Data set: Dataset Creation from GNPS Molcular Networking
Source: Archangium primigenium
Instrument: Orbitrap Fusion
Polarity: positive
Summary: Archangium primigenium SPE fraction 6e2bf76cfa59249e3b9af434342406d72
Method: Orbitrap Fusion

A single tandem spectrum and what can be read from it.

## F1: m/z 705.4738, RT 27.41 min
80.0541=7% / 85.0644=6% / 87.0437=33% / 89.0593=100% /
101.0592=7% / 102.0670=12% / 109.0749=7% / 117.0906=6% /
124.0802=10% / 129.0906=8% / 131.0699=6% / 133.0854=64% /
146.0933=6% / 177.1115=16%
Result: Fragments with one fitting formula: 133.0854 C6H13O3+, 131.0699 C6H11O3+, 129.0906 C7H13O2+, 117.0906 C6H13O2+, 101.0592 C5H9O2+, 89.0593 C4H9O2+, 87.0437 C4H7O2+, 85.0644 C5H9O+. Formula candidates: C37H69O12+ (75% of fragment height). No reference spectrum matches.
